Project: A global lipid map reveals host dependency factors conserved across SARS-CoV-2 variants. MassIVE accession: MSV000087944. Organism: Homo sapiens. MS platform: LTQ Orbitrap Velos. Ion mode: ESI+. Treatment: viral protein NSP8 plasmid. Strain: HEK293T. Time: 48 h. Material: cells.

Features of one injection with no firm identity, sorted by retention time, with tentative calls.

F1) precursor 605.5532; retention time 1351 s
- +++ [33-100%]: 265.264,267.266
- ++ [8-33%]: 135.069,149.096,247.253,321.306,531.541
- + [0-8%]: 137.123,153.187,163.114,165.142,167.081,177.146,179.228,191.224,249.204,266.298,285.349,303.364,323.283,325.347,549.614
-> Ion formula probably C39H73O4+. This scan alone may not settle the call. Much of the strong signal is not assigned to this ion.

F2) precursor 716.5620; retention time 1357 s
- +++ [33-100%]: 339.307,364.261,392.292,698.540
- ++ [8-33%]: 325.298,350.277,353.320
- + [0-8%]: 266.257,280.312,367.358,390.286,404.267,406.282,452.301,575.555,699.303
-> Ion formula probably C40H79NO7P+. This scan alone may not settle the call.

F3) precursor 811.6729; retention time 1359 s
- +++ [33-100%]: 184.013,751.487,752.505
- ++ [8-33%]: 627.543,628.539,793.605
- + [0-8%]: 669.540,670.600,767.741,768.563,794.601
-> Ion formula probably C47H92N2O6P+. This scan alone may not settle the call. Much of the strong signal is not assigned to this ion.

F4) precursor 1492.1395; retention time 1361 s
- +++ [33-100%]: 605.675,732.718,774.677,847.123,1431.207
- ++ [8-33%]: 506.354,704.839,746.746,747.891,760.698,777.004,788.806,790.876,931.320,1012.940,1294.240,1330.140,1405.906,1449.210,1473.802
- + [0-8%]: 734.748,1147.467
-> Composition C82H161N2O16P2+; not identified further. This ion alone may not settle the call. Much of the strong signal is not assigned to this ion.

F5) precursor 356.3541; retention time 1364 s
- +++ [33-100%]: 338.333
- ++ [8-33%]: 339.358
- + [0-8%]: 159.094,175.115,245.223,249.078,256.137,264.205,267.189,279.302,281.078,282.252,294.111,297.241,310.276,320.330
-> Ion formula probably C22H46NO2+. Much of the strong signal is not assigned to this ion.

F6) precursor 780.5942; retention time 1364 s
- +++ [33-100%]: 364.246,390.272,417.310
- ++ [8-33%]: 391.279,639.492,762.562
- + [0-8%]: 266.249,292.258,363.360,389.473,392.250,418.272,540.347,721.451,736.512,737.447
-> Ion formula probably C45H83NO7P+.

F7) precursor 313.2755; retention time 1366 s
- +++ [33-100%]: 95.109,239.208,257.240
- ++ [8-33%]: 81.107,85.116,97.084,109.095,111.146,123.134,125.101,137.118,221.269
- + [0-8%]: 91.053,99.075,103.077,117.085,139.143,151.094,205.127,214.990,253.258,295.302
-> Composition C19H37O3+; not identified further. This scan alone may not settle the call. Much of the strong signal is not assigned to this ion.

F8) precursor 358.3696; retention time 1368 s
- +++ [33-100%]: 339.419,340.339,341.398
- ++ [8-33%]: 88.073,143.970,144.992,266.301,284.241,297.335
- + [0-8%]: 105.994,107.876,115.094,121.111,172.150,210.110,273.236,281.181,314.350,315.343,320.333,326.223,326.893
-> Ion formula probably C22H48NO2+.

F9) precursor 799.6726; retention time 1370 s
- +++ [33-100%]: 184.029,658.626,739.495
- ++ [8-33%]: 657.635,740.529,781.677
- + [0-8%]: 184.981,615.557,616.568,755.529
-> Ion formula probably C46H92N2O6P+. This scan alone may not settle the call.

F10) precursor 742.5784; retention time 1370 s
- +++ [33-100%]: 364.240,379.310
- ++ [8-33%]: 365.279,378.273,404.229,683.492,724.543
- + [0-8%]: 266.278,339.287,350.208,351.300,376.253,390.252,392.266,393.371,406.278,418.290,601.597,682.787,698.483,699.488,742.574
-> Ion formula probably C42H81NO7P+. This scan alone may not settle the call.
Annotated peaks: 742.574: C42H81NO7P+ precursor | 724.543: C42H77O7P+• | 379.310: C23H41NO3+•

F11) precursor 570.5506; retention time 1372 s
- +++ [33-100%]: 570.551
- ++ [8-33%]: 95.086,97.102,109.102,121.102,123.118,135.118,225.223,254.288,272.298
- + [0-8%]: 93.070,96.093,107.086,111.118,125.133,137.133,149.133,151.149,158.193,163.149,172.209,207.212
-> Ion formula probably C35H72NO4+. This scan alone may not settle the call.
Annotated peaks: 570.551: C35H72NO4+ precursor | 225.223: C15H29O+ | 207.212: C15H27+ | 163.149: C12H19+ | 151.149: C11H19+ | 149.133: C11H17+ | 137.133: C10H17+ | 135.118: C10H15+ | 125.133: C9H17+ | 123.118: C9H15+ | 121.102: C9H13+ | 111.118: C8H15+ | 109.102: C8H13+ | 107.086: C8H11+ | 97.102: C7H13+ | 95.086: C7H11+ | 93.070: C7H9+

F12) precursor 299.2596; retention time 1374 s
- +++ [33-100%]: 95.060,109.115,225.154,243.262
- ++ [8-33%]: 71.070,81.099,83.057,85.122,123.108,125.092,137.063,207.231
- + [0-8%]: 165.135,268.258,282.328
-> Ion formula probably C18H35O3+. This scan alone may not settle the call. Much of the strong signal is not assigned to this ion.

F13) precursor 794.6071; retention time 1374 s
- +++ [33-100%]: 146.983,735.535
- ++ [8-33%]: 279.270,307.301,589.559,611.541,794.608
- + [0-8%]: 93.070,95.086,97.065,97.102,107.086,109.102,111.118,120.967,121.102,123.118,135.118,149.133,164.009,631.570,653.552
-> Tentatively the lipid PC O-36:2 (C44H86NO7P, [M+Na]+).
Annotated peaks: 794.608: C44H86NNaO7P+ precursor | 735.535: C41H77NaO7P+ (C3H9N lost) | 631.570: C41H75O4+ (C3H11NNaO3P lost) | 611.541: C39H72NaO3+ (C5H14NO4P lost) | 589.559: C39H73O3+ | 307.301: C21H39O+ | 279.270: C19H35O+ | 164.009: C2H8NNaO4P+ | 146.983: C2H5NaO4P+ | 135.118: C10H15+ | 121.102: C9H13+ | 109.102: C8H13+ | 97.065: C6H9O+ | 95.086: C7H11+

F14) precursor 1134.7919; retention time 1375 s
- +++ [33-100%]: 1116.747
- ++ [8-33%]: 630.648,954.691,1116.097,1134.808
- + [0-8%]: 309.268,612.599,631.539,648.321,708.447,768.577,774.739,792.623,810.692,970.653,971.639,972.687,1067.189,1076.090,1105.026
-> Ion formula probably C60H112NO18+. This scan alone may not settle the call.

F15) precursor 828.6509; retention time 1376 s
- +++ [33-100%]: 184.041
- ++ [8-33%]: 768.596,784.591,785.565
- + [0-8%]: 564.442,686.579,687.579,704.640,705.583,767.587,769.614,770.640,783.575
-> Tentatively the lipid PE 42:2 (C47H90NO8P, [M+H]+).
Annotated peaks: 784.591: C44H83NO8P+ (C3H8 lost) | 768.596: C44H83NO7P+ (C3H8O lost) | 184.041: C11H6NO2+

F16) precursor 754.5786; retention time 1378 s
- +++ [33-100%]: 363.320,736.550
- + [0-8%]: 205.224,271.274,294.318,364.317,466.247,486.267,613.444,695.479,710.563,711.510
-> Ion formula probably C43H81NO7P+. This scan alone may not settle the call.

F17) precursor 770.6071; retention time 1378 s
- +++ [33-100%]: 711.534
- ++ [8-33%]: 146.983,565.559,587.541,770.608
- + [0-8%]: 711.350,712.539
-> C42H86NNaO7P+; most likely C42H86NO7P as [M+Na]+. No structure assigned.
Annotated peaks: 770.608: C42H86NNaO7P+ precursor | 711.534: C39H77NaO7P+ (C3H9N lost) | 587.541: C37H72NaO3+ (C5H14NO4P lost) | 565.559: C37H73O3+ | 146.983: C2H5NaO4P+

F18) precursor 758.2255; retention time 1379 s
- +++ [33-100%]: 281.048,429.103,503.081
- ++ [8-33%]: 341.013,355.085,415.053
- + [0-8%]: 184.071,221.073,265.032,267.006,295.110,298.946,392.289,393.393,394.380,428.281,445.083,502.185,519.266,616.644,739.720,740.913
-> Reads as siloxane background ion. This scan alone may not settle the call.

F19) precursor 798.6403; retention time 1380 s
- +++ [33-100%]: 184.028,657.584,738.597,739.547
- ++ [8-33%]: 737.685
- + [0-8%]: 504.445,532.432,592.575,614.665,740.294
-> Composition C46H89NO7P+; not identified further. Likely class: Glycerophospholipids. This scan alone may not settle the call.
Annotated peaks: 738.597: C44H83O6P+• | 657.584: C43H77O4+ (C3H12NO3P lost)

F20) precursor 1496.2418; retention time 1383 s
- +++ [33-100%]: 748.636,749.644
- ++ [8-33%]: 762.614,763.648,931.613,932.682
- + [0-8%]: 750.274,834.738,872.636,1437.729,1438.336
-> Ion formula probably C84H173N2O14P2+. This ion alone may not settle the call. Much of the strong signal is not assigned to this ion.

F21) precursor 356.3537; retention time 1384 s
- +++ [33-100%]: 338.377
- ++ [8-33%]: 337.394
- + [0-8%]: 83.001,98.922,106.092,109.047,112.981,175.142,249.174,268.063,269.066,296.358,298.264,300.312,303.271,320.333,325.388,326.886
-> Ion formula probably C22H46NO2+. Much of the strong signal is not assigned to this ion.

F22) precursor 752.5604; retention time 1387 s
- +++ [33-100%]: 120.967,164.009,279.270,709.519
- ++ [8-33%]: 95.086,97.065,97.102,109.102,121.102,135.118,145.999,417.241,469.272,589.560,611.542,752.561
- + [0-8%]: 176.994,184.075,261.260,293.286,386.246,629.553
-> Ion formula probably C41H80NNaO7P+. Likely class: Glycerophospholipids. This scan alone may not settle the call.
Annotated peaks: 752.561: C41H80NNaO7P+ precursor | 709.519: C39H75NaO7P+ (C2H5N lost) | 629.553: C39H74NaO4+ (C2H6NO3P lost) | 611.542: C39H72NaO3+ (C2H8NO4P lost) | 589.560: C39H73O3+ (C2H7NNaO4P lost) | 469.272: C23H43NaO6P+ | 417.241: C19H39NaO6P+ | 386.246: C18H38NNaO4P+ | 293.286: C20H37O+ | 279.270: C19H35O+ | 261.260: C19H33+ | 176.994: C3H7NaO5P+ | 164.009: C2H8NNaO4P+ | 145.999: C2H6NNaO3P+ | 135.118: C10H15+ | 121.102: C9H13+ | 109.102: C8H13+ | 97.102: C7H13+ | 97.065: C6H9O+ | 95.086: C7H11+
